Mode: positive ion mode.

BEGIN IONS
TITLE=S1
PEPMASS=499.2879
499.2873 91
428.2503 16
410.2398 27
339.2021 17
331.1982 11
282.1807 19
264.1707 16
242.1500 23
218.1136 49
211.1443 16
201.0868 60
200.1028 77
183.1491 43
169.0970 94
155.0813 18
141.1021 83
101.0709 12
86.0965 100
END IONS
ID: C22H39N6O7+; most likely C22H38N6O7 as [M+H]+. No structure assigned. Class: Polypeptides. Estimated probability 0.87.
Fragment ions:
499.2873: C22H39N6O7+ precursor
428.2503: C19H34N5O6+ (C3H5NO lost)
410.2398: C19H32N5O5+ (C3H7NO2 lost)
339.2021: C16H27N4O4+
331.1982: C14H27N4O5+
282.1807: C14H24N3O3+
264.1707: C14H22N3O2+
242.1500: C11H20N3O3+
218.1136: C8H16N3O4+
211.1443: C11H19N2O2+
201.0868: C8H13N2O4+
200.1028: C8H14N3O3+
183.1491: C10H19N2O+
169.0970: C8H13N2O2+
155.0813: C7H11N2O2+
141.1021: C7H13N2O+
101.0709: C4H9N2O+
86.0965: C5H12N+
Structure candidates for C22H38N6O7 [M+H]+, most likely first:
CC(C)CC(NC(=O)C1CCCN1C(=O)C(C)N)C(=O)NC(CCC(N)=O)C(=O)NC(C)C(=O)O (in silico) 13%
other 87%

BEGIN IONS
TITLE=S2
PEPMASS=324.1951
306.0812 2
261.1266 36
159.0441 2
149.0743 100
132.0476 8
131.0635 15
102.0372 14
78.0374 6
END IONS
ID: Formula candidates: C13H30N3O4S+ (94% of fragment height). The first would be C13H29N3O4S as [M+H]+. If C13H30N3O4S+: main product ions: 261.1266 C11H21N2O3S+, 149.0743 C5H13N2OS+, 132.0476 C5H10NOS+, 131.0635 C5H11N2S+, 102.0372 C4H8NS+, 78.0374 C2H8NS+.

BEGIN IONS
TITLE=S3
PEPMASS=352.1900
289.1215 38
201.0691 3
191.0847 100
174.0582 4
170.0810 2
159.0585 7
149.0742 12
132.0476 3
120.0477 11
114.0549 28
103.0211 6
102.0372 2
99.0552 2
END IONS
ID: Formula candidates: C14H30N3O5S+ (96% of fragment height). The first would be C14H29N3O5S as [M+H]+. If C14H30N3O5S+: fragment formulas: 289.1215 C12H21N2O4S+, 191.0847 C7H15N2O2S+, 159.0585 C6H11N2OS+, 149.0742 C5H13N2OS+, 120.0477 C4H10NOS+, 114.0549 C5H8NO2+, 103.0211 C4H7OS+.

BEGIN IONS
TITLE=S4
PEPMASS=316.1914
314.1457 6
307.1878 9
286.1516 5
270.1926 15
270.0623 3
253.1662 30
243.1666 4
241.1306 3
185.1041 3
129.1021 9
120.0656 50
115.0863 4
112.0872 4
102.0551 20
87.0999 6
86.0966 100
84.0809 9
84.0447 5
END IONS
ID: Ion formula probably C19H26NO3+. Estimated probability 0.58.
Fragment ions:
253.1662: C14H23NO3+•
120.0656: C4H10NO3+
102.0551: C4H8NO2+
86.0966: C5H12N+
84.0809: C5H10N+
84.0447: C4H6NO+

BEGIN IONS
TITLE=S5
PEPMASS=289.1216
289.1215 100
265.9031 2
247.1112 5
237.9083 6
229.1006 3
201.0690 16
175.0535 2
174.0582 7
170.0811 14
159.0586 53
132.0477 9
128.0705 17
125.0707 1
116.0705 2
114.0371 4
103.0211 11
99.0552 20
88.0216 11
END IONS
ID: Ion formula probably C12H21N2O4S+. Estimated probability 0.80.
Fragment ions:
289.1215: C12H21N2O4S+ precursor
247.1112: C10H19N2O3S+ (C2H2O lost)
229.1006: C10H17N2O2S+ (C2H4O2 lost)
201.0690: C8H13N2O2S+ (C4H8O2 lost)
174.0582: C7H12NO2S+
170.0811: C8H12NO3+
159.0586: C6H11N2OS+
132.0477: C5H10NOS+
128.0705: C6H10NO2+
114.0371: C5H8NS+
103.0211: C4H7OS+
99.0552: C4H7N2O+
88.0216: C3H6NS+

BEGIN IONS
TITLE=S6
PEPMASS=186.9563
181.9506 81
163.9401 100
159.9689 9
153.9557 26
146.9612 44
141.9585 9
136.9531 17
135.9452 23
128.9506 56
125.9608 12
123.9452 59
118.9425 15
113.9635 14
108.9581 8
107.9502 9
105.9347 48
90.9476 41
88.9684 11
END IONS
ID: Likely inorganic or metal-containing ion. Estimated probability 0.80.

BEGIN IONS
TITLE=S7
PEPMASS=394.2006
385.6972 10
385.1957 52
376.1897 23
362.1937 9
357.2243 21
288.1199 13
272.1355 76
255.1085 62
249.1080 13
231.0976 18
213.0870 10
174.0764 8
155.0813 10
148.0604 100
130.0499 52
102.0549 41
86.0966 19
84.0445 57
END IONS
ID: Mass differences fit H2O to 376.1897. By mass alone: 155.0813 C7H11N2O2+, 148.0604 C5H10NO4+, 130.0499 C5H8NO3+, 102.0549 C4H8NO2+, 86.0966 C5H12N+, 84.0445 C4H6NO+. Formula candidates: C16H32N3O6S+ (74% of fragment height).

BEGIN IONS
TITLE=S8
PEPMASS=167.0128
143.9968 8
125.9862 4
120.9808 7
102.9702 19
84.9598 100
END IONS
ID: Likely calcium adduct ion: CaC5H7N2O2+. Estimated probability 0.89.

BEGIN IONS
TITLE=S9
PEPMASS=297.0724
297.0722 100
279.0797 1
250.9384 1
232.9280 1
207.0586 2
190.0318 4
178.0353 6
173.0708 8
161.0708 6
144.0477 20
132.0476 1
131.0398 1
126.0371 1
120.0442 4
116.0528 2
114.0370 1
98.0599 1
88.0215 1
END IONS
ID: C13H17N2O2S2+; most likely C13H16N2O2S2 as [M+H]+. No structure assigned. Estimated probability 0.80.
Fragment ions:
297.0722: C13H17N2O2S2+ precursor
207.0586: C10H11N2OS+ (C3H6OS lost)
190.0318: C10H8NOS+
178.0353: C6H12NOS2+
173.0708: C10H9N2O+
161.0708: C9H9N2O+
144.0477: C6H10NOS+
132.0476: C5H10NOS+
120.0442: C7H6NO+
116.0528: C5H10NS+
114.0370: C5H8NS+
Structure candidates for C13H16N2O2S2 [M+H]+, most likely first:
OCC1CSC(C2CSC(c3ccccc3O)=N2)N1 35%
other 65%

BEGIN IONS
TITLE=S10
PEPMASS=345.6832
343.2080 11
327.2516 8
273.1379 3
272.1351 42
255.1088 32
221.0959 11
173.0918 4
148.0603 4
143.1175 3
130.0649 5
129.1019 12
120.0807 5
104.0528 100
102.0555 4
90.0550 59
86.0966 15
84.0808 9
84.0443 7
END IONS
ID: By mass alone: 130.0649 C9H8N+, 129.1019 C6H13N2O+, 120.0807 C8H10N+, 90.0550 C3H8NO2+, 86.0966 C5H12N+, 84.0808 C5H10N+, 84.0443 C4H6NO+.

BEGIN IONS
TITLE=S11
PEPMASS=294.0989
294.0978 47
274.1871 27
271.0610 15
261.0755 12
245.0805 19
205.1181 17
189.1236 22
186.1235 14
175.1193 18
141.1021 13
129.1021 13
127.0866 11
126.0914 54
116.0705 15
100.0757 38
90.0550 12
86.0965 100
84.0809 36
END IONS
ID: By mass alone: 141.1021 C7H13N2O+, 129.1021 C6H13N2O+, 127.0866 C6H11N2O+, 126.0914 C7H12NO+, 116.0705 C5H10NO2+, 100.0757 C5H10NO+, 90.0550 C3H8NO2+, 86.0965 C5H12N+, 84.0809 C5H10N+.

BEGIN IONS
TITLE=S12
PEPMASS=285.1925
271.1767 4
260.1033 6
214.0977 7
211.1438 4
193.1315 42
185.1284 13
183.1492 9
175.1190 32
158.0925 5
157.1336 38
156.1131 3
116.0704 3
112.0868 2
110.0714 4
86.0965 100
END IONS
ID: By mass alone: 157.1336 C8H17N2O+, 86.0965 C5H12N+.

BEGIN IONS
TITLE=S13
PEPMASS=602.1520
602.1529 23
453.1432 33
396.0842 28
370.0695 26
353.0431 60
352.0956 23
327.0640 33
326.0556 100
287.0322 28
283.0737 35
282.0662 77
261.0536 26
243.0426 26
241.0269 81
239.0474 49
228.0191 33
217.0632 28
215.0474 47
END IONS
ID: Formula candidates: C20H34N3O14P2+ (100% of fragment height).

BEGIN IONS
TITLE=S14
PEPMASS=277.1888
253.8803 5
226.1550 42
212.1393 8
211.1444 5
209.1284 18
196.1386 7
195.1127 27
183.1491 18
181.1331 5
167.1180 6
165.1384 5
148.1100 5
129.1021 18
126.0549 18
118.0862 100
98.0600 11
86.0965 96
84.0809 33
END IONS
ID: By mass alone: 167.1180 C9H15N2O+, 129.1021 C6H13N2O+, 126.0549 C6H8NO2+, 118.0862 C5H12NO2+, 98.0600 C5H8NO+, 86.0965 C5H12N+, 84.0809 C5H10N+.

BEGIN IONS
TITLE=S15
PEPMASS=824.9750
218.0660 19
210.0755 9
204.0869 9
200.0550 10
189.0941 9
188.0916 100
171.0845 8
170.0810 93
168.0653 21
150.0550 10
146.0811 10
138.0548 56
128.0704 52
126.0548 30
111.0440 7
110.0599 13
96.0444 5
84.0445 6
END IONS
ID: By mass alone: 170.0810 C8H12NO3+, 168.0653 C8H10NO3+, 146.0811 C6H12NO3+, 138.0548 C7H8NO2+, 128.0704 C6H10NO2+, 126.0548 C6H8NO2+, 111.0440 C6H7O2+, 110.0599 C6H8NO+, 84.0445 C4H6NO+.

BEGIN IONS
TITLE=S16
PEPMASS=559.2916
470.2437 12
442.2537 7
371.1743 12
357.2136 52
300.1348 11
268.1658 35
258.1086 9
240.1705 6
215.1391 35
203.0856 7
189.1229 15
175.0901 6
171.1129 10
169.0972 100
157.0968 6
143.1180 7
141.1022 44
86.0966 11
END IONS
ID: By mass alone: 171.1129 C8H15N2O2+, 169.0972 C8H13N2O2+, 157.0968 C7H13N2O2+, 143.1180 C7H15N2O+, 141.1022 C7H13N2O+, 86.0966 C5H12N+. Formula candidates: C24H43N6O7S+ (100% of fragment height).

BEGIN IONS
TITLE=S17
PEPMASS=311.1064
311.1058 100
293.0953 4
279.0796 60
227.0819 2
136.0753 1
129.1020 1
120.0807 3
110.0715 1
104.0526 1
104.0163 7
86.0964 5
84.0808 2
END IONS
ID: Ion formula probably C14H19N2O4S+. This ion alone may not settle the call. Estimated probability 0.74.
Fragment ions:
311.1058: C14H19N2O4S+ precursor
293.0953: C14H17N2O3S+ (H2O lost)
279.0796: C13H15N2O3S+ (CH4O lost)
120.0807: C8H10N+
104.0163: C3H6NOS+
86.0964: C5H12N+

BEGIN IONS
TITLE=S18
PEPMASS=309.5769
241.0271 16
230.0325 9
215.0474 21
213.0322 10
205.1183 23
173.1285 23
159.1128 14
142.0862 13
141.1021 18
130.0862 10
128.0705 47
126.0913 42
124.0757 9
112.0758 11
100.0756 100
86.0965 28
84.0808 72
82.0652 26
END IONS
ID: By mass alone: 100.0756 C5H10NO+, 86.0965 C5H12N+, 84.0808 C5H10N+, 82.0652 C5H8N+.

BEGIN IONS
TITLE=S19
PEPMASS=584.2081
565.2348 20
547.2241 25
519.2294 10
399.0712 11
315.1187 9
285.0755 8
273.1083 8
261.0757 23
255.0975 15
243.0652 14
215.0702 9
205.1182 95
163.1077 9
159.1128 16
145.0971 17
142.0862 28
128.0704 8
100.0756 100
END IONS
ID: By mass alone: 163.1077 C6H15N2O3+, 159.1128 C7H15N2O2+, 145.0971 C6H13N2O2+, 142.0862 C7H12NO2+, 128.0704 C6H10NO2+, 100.0756 C5H10NO+.

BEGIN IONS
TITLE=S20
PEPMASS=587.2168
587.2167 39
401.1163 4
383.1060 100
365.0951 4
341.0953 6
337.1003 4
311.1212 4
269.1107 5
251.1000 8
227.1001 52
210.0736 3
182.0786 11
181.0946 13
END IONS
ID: Likely Aerobactin, CC(=O)N(O)CCCCC(NC(=O)CC(O)(CC(=O)NC(CCCCN(O)C(C)=O)C(=O)O)C(=O)O)C(=O)O (C22H36N4O13, [M+Na]+). Class: Carboxylic acids and derivatives. Estimated probability 0.74.
Fragment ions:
587.2167: C22H36N4NaO13+ precursor
383.1060: C14H20N2NaO9+
341.0953: C12H18N2NaO8+
311.1212: C12H20N2NaO6+
269.1107: C10H18N2NaO5+
251.1000: C10H16N2NaO4+
227.1001: C8H16N2NaO4+
182.0786: C7H13NNaO3+
181.0946: C7H14N2NaO2+
Structure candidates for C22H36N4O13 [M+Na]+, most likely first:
Aerobactin, CC(=O)N(O)CCCCC(NC(=O)CC(O)(CC(=O)NC(CCCCN(O)C(C)=O)C(=O)O)C(=O)O)C(=O)O 74%
CC(=O)N(O)CCCCC(NC(=O)CC(O)(CC(=O)O)C(=O)NC(CCCCN(O)C(C)=O)C(=O)O)C(=O)O (in silico) 3%
other 23%

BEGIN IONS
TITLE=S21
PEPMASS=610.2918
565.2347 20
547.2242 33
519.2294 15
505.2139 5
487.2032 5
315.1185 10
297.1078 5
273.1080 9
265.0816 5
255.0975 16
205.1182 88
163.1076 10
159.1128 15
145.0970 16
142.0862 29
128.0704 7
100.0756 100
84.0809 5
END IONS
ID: Mass differences fit C2H7N to 565.2347, C3H9NO2 to 519.2294. By mass alone: 163.1076 C6H15N2O3+, 159.1128 C7H15N2O2+, 145.0970 C6H13N2O2+, 142.0862 C7H12NO2+, 128.0704 C6H10NO2+, 100.0756 C5H10NO+. Formula candidates: C36H40N3O6+ (93% of fragment height).

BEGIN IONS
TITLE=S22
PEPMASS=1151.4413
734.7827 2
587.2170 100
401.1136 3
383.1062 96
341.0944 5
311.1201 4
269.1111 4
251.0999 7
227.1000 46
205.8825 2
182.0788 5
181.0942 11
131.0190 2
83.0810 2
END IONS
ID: The ion is C44H72N8NaO26+. Class: Carboxylic acids and derivatives. This ion alone may not settle the call. Estimated probability 0.91.

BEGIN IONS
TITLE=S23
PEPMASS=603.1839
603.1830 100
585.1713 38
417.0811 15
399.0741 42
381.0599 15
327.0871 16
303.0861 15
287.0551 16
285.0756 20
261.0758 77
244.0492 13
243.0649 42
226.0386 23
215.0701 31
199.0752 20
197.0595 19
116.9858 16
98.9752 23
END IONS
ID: Mass differences fit H2O to 585.1713.

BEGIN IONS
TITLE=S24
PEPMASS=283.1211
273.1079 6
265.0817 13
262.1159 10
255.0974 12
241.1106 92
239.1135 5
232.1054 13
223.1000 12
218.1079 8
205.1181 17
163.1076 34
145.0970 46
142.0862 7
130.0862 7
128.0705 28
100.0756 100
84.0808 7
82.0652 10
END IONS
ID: Mass differences fit C2H2O to 241.1106, C2H4O2 to 223.1000. By mass alone: 145.0970 C6H13N2O2+, 142.0862 C7H12NO2+, 130.0862 C6H12NO2+, 128.0705 C6H10NO2+, 100.0756 C5H10NO+, 84.0808 C5H10N+, 82.0652 C5H8N+. Formula candidates: C14H20ClN2O2+ (62% of fragment height).

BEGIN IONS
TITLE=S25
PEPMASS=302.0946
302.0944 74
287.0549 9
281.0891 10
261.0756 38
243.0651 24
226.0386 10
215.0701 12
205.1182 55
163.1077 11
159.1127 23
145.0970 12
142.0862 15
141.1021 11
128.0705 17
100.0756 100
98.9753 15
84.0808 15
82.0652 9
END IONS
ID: By mass alone: 163.1077 C6H15N2O3+, 145.0970 C6H13N2O2+, 100.0756 C5H10NO+, 84.0808 C5H10N+, 82.0652 C5H8N+.
